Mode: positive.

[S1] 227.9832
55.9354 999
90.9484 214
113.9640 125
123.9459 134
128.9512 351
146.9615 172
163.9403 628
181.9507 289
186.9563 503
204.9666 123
Reads as inorganic or metal-containing ion. Estimated probability 0.80. RT = 7.6 min

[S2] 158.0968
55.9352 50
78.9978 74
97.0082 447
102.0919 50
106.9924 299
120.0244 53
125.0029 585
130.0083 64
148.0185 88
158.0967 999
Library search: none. No confident formula. RT = 7.6 min

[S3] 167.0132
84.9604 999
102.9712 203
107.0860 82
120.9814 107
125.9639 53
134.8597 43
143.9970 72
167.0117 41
Reads as inorganic or metal-containing ion. Estimated probability 0.80. RT = 7.6 min

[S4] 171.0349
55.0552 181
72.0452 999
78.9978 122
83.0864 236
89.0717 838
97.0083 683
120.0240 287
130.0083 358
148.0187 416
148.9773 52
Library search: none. No confident formula. RT = 7.6 min

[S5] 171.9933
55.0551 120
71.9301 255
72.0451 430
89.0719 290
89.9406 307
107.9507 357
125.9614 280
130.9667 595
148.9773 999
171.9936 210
Reads as inorganic or metal-containing ion. Estimated probability 0.80. RT = 7.6 min

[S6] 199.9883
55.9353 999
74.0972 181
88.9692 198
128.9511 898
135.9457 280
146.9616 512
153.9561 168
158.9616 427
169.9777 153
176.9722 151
Reads as inorganic or metal-containing ion. Estimated probability 0.80. RT = 7.6 min

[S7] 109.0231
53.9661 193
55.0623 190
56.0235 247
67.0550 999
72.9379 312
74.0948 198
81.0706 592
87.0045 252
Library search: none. No confident formula. RT = 7.6 min

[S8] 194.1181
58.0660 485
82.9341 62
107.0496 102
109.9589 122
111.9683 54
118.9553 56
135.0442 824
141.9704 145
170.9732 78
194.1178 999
Best ion formula, uncertain: C11H16NO2+. This spectrum alone may not be enough to confirm it. Estimated probability 0.77. RT = 7.6 min.
Possible structures for C11H15NO2 [M+H]+ (probability): Butyl 4-aminobenzoate, CCCCOC(=O)c1ccc(N)cc1: 0.20; pentyl pyridine-4-carboxylate, CCCCCOC(=O)c1ccncc1: 0.03; other: 0.77

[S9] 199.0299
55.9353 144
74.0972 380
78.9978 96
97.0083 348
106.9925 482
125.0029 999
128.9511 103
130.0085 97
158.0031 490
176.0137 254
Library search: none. No confident formula. RT = 7.7 min

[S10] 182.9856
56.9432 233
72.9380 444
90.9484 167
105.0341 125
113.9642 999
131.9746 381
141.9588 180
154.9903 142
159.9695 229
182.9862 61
Reads as inorganic or metal-containing ion. Estimated probability 0.80. RT = 7.7 min

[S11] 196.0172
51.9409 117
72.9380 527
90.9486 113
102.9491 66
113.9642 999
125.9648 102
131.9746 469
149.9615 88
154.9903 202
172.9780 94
Reads as inorganic or metal-containing ion. Estimated probability 0.80. RT = 7.7 min

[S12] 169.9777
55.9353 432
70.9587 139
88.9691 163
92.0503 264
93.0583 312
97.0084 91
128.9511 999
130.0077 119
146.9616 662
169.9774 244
Reads as inorganic or metal-containing ion. Estimated probability 0.80. RT = 7.7 min

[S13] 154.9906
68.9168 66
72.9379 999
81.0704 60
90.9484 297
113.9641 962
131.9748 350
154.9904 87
Reads as inorganic or metal-containing ion. Estimated probability 0.80. RT = 7.7 min

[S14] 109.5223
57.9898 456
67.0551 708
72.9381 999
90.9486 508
Reads as inorganic or metal-containing ion. This scan alone may not settle the call. Estimated probability 0.78. RT = 7.7 min

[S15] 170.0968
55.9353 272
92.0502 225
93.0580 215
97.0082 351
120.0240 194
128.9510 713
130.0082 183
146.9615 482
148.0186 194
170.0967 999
Best ion formula, uncertain: C12H12N+. Much of the strong signal is not assigned to this ion. RT = 7.7 min

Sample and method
MS platform: Q Exactive
Sample metadata: run type: blank; method: C18 positive, Q Exactive Plus
Dataset: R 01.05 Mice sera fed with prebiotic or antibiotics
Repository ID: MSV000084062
